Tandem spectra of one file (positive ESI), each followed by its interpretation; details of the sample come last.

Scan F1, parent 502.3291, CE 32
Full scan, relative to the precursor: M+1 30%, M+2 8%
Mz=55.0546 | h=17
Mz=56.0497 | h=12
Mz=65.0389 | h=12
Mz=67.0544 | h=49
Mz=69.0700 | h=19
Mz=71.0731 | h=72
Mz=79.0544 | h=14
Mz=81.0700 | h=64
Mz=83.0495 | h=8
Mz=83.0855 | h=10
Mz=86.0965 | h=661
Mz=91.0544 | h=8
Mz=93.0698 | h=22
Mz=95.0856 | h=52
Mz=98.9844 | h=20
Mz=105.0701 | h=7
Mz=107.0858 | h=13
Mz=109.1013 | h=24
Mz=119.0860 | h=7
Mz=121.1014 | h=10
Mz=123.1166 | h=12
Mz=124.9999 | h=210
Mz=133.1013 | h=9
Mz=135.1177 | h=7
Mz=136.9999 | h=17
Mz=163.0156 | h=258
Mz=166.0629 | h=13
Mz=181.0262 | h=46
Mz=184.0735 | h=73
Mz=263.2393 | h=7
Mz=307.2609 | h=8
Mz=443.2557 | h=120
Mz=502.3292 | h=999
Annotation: C26H49NO6P+; most likely C26H48NO6P as [M+H]+. No structure assigned. Observed at 926 s.
Assigned peaks: 67.0544 C5H7+; 81.0700 C6H9+; 86.0965 C5H12N+; 95.0856 C7H11+; 124.9999 C2H6O4P+; 163.0156 C5H8O4P+; 181.0262 C5H10O5P+; 184.0735 C5H15NO4P+; 443.2557 C23H40O6P+ loss of C3H9N; 502.3292 C26H49NO6P+ (precursor)

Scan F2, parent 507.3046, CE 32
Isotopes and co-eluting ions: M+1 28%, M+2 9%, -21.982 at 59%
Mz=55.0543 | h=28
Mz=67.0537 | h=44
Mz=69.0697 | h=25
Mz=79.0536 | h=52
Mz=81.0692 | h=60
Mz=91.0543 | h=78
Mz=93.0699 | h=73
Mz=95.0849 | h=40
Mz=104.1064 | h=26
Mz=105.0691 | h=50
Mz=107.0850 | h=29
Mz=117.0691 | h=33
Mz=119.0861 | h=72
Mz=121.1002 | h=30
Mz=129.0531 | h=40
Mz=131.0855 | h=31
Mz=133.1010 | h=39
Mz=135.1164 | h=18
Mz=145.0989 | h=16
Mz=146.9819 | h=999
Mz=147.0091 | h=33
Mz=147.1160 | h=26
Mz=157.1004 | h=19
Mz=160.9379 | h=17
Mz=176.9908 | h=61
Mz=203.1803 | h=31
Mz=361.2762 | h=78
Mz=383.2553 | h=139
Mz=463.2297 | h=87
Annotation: Low-mass fragments fit 119.0861 C9H11+, 93.0699 C7H9+, 91.0543 C7H7+. Observed at 925 s.

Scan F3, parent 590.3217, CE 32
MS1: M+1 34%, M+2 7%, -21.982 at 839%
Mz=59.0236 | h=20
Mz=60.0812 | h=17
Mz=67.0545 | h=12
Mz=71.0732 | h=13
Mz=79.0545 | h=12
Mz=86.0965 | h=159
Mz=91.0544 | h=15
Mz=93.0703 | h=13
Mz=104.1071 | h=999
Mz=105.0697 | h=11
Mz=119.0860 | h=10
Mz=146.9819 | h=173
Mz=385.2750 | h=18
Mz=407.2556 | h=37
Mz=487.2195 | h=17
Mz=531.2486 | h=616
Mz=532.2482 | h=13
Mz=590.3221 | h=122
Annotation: Tentatively the lipid LPC 22:6 (C30H50NO7P, [M+Na]+). Observed at 926 s.
Assigned peaks: 86.0965 C5H12N+; 104.1071 C5H14NO+; 146.9819 C2H5NaO4P+; 531.2486 C27H41NaO7P+ loss of C3H9N; 590.3221 C30H50NNaO7P+ (precursor)

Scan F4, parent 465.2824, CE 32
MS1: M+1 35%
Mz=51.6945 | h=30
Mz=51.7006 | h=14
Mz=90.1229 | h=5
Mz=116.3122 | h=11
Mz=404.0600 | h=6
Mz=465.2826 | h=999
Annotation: Best ion formula, uncertain: C24H42NaO7+. This scan alone may not settle the call. Observed at 927 s.

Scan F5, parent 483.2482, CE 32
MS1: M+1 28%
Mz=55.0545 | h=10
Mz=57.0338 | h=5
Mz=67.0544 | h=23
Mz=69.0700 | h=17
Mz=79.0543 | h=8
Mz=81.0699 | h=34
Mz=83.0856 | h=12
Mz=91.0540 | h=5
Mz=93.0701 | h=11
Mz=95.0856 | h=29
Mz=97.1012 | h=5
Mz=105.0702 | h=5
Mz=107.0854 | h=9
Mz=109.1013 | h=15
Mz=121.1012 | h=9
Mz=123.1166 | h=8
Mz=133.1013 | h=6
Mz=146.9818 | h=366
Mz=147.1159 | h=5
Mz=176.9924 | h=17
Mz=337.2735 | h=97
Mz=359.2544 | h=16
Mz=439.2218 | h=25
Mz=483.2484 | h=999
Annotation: Best ion formula, uncertain: C23H41NaO7P+. Another ion of the same compound would help confirm this. Observed at 926 s.
Assigned peaks: 67.0544 C5H7+; 69.0700 C5H9+; 81.0699 C6H9+; 95.0856 C7H11+; 109.1013 C8H13+; 146.9818 C2H5NaO4P+; 176.9924 C3H7NaO5P+; 337.2735 C21H37O3+; 439.2218 C21H37NaO6P+ loss of C2H4O; 483.2484 C23H41NaO7P+ (precursor)

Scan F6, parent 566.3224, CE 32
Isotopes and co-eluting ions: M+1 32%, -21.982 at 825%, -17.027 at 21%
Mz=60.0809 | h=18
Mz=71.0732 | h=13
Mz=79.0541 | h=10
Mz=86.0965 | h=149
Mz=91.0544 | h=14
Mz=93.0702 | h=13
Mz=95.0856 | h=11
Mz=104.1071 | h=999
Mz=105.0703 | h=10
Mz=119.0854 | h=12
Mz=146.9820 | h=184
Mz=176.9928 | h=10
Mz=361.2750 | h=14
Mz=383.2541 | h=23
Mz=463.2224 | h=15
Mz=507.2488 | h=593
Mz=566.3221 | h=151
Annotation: Tentatively the lipid LPC 20:4 (C28H50NO7P, [M+Na]+). Observed at 926 s.
Assigned peaks: 86.0965 C5H12N+; 104.1071 C5H14NO+; 146.9820 C2H5NaO4P+; 507.2488 C25H41NaO7P+ loss of C3H9N; 566.3221 C28H50NNaO7P+ (precursor)

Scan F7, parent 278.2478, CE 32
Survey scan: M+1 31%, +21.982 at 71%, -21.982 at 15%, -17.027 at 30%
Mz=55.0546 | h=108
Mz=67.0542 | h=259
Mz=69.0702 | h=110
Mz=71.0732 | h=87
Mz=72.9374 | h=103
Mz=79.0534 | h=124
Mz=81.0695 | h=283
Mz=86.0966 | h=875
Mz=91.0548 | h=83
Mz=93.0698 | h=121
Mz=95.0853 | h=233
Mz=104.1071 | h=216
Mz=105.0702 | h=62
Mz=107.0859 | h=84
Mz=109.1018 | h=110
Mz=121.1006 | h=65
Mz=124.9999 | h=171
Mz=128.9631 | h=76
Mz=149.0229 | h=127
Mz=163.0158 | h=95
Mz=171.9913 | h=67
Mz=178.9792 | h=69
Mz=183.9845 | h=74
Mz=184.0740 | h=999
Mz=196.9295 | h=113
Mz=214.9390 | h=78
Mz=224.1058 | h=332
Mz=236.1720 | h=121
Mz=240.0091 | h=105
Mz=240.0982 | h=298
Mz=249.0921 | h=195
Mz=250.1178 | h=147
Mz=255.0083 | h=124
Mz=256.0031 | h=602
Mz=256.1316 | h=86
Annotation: Low-mass fragments fit 109.1018 C8H13+, 107.0859 C8H11+, 105.0702 C8H9+, 104.1071 C5H14NO+, 95.0853 C7H11+, 93.0698 C7H9+, 91.0548 C7H7+, 86.0966 C5H12N+, 81.0695 C6H9+, 69.0702 C5H9+, 67.0542 C5H7+, 55.0546 C4H7+. Commonly read as 104.1071 (choline), though other structures fit. Observed at 926 s.

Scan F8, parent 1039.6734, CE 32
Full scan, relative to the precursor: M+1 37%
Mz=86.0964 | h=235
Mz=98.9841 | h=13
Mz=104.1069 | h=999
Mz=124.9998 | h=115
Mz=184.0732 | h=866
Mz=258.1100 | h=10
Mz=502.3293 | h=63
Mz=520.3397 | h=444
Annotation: Best ion formula, uncertain: C52H101N2O14P2+. Observed at 927 s.
Assigned peaks: 86.0964 C5H12N+; 104.1069 C5H14NO+; 124.9998 C2H6O4P+; 184.0732 C5H15NO4P+; 502.3293 C26H49NO6P+

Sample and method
Organism: Homo sapiens
MS platform: Thermo Q Exactive HF-X Orbitrap
Run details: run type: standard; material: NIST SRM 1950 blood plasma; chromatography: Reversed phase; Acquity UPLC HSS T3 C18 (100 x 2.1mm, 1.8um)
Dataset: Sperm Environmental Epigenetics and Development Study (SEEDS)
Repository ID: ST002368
